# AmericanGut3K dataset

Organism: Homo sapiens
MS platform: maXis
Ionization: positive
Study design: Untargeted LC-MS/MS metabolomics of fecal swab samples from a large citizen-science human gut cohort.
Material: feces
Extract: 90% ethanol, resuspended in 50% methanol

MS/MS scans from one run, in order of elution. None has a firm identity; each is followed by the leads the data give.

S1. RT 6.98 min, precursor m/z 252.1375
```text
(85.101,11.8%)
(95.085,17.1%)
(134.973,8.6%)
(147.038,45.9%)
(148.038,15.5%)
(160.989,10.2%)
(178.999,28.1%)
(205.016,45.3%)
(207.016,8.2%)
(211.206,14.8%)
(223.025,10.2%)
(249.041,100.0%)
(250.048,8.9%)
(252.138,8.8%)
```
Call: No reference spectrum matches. Formula: undetermined.

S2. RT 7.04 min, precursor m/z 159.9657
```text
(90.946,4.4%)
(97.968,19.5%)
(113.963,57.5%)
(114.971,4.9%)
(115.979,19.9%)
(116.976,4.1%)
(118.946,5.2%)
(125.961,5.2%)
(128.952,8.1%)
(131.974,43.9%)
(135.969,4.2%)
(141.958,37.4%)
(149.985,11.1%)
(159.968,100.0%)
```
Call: Reads as inorganic or metal-containing ion. Estimated probability 0.80.

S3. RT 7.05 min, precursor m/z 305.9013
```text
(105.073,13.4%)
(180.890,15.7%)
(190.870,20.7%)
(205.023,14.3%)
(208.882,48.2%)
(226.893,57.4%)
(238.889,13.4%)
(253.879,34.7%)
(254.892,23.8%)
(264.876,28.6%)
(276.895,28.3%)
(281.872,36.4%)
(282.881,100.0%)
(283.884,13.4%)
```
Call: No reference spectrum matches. Formula: undetermined.

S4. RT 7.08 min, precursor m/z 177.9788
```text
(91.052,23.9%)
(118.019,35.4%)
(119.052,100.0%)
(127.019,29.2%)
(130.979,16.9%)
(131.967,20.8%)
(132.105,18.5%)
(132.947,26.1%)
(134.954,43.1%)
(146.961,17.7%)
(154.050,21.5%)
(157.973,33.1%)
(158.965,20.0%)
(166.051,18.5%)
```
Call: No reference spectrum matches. Formula: undetermined. Mass differences fit HF to 157.973.

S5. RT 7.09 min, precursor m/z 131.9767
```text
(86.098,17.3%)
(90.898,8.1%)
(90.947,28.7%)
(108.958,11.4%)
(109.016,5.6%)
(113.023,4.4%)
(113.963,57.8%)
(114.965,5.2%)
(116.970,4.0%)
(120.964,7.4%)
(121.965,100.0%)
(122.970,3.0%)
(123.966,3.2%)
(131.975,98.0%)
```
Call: Reads as inorganic or metal-containing ion. Estimated probability 0.80.

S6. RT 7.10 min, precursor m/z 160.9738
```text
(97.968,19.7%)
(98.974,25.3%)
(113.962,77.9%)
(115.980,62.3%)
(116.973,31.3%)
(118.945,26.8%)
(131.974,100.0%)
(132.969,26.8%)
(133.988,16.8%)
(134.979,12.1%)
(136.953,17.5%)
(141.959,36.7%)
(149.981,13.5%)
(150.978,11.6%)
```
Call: Reads as inorganic or metal-containing ion. Estimated probability 0.80.

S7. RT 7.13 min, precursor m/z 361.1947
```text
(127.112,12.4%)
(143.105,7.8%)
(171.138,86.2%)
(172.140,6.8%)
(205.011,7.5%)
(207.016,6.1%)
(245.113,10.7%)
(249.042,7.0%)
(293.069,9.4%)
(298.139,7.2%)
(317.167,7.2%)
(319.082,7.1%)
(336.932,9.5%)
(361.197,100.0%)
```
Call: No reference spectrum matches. Formula: undetermined.

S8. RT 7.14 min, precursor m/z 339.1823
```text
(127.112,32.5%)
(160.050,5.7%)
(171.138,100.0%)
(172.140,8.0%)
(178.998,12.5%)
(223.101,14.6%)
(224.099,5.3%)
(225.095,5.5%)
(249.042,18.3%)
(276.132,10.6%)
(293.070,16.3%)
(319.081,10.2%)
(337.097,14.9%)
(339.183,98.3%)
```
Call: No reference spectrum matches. Formula: undetermined.

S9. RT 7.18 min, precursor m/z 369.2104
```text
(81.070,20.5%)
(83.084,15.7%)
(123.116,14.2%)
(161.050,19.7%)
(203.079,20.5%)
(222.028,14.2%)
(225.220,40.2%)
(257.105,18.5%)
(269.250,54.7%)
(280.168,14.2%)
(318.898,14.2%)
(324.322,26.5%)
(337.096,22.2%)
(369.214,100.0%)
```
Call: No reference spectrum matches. Formula: undetermined.

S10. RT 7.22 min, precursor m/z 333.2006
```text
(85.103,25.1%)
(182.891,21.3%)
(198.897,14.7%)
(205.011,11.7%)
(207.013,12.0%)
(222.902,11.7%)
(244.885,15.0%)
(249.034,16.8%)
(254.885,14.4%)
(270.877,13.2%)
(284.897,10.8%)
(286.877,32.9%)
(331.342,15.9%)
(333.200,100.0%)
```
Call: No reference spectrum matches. Formula: undetermined.

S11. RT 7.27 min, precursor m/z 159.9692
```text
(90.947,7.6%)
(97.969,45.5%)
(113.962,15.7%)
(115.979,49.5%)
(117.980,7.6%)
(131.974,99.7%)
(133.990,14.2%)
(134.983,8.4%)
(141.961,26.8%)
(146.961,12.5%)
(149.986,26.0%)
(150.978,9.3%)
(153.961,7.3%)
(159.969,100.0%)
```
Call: Reads as inorganic or metal-containing ion. Estimated probability 0.80.

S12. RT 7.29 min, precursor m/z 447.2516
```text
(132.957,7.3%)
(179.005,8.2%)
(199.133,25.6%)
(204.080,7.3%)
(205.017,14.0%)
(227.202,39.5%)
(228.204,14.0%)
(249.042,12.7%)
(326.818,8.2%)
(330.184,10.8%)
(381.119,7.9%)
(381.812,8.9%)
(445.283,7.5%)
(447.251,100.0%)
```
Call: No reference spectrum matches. Formula: undetermined.

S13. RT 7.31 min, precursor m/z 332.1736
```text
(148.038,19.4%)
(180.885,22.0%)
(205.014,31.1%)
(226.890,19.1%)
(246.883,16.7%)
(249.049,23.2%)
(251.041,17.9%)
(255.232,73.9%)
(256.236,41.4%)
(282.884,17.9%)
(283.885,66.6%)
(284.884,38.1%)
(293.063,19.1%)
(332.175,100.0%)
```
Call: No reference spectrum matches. Formula: undetermined.

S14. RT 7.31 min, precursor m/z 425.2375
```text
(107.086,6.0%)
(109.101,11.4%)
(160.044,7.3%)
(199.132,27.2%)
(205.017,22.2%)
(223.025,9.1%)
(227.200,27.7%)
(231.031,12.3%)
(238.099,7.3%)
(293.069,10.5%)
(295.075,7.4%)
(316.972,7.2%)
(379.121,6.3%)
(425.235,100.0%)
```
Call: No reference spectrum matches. Formula: undetermined.

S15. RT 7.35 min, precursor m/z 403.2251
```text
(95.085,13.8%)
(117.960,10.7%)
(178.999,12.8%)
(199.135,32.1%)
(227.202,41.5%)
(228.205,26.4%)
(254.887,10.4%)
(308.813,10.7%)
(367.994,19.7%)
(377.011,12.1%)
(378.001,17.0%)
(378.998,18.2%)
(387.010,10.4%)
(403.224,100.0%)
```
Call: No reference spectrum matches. Formula: undetermined.

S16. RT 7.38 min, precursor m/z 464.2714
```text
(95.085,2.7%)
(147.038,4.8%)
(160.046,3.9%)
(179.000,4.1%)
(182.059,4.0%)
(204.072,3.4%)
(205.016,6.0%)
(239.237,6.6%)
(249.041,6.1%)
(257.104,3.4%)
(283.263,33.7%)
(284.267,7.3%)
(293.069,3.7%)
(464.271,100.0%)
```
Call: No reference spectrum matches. Formula: undetermined.

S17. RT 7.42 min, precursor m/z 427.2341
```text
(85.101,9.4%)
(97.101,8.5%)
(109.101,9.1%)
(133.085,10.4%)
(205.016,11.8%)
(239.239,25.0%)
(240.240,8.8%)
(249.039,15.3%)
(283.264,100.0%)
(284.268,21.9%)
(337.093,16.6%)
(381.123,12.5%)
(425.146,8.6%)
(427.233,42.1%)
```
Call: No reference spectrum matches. Formula: undetermined.

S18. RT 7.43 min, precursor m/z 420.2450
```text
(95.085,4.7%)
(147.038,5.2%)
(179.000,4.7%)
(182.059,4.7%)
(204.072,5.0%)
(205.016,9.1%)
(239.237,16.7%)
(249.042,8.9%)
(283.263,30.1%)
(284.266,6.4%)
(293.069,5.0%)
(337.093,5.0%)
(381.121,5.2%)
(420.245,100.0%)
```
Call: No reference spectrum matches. Formula: undetermined.

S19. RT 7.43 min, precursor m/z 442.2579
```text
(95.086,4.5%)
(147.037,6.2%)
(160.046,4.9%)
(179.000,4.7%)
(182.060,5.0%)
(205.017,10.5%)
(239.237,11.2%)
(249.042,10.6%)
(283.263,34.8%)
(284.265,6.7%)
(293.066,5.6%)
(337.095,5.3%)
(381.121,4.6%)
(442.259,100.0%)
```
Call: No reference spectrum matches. Formula: undetermined.

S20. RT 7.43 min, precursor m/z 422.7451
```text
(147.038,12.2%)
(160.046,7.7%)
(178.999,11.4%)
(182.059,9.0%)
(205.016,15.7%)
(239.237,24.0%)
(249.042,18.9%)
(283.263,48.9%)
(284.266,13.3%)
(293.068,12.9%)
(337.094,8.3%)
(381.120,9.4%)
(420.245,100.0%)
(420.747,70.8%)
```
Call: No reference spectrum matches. Formula: undetermined.

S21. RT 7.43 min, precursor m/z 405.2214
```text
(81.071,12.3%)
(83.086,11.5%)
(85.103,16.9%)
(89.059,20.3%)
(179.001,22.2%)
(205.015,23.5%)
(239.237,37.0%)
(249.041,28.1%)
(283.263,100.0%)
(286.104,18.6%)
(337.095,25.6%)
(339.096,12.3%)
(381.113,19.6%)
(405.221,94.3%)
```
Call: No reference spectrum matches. Formula: undetermined.

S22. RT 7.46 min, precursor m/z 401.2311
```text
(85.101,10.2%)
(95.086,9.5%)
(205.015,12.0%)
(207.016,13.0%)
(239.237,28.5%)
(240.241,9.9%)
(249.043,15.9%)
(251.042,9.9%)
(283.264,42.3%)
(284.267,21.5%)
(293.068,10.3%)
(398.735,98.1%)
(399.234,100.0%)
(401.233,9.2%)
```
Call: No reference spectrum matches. Formula: undetermined.

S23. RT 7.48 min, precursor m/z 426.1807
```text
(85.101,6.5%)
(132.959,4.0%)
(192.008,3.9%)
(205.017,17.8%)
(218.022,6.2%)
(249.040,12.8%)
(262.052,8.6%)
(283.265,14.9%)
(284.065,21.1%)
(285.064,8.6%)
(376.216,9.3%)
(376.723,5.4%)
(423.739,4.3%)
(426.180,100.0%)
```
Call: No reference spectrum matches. Formula: undetermined.

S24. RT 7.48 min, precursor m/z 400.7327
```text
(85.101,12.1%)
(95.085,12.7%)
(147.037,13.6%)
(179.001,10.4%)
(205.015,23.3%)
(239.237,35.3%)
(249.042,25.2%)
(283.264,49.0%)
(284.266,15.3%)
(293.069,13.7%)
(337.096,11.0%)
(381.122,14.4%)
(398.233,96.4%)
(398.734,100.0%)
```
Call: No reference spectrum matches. Formula: undetermined.

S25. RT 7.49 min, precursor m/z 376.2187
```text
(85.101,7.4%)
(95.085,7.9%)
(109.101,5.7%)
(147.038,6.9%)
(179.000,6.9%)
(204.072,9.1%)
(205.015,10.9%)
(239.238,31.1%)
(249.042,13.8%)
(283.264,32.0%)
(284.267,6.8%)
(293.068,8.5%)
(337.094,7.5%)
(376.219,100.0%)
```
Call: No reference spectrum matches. Formula: undetermined.

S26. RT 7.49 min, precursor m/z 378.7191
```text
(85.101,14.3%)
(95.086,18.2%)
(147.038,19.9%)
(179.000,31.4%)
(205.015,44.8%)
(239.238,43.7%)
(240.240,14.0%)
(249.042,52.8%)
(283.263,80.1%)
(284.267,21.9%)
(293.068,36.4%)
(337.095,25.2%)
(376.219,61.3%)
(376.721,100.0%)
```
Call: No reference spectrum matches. Formula: undetermined.

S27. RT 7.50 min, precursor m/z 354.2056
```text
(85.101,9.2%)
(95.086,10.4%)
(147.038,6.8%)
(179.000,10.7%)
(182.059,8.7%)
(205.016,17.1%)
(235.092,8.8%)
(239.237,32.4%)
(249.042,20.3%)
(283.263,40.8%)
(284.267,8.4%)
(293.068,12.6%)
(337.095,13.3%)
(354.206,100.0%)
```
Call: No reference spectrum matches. Formula: undetermined.

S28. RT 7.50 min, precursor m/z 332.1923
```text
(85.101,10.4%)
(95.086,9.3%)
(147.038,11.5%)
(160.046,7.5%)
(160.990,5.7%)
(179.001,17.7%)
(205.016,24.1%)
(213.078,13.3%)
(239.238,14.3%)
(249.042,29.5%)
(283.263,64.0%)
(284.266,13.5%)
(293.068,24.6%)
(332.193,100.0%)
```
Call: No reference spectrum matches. Formula: undetermined.

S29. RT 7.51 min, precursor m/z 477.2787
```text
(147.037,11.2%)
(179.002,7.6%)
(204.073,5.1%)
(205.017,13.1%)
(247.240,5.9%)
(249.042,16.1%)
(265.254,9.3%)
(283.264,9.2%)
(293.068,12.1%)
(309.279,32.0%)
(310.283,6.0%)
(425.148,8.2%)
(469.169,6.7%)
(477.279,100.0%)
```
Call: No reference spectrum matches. Formula: undetermined.
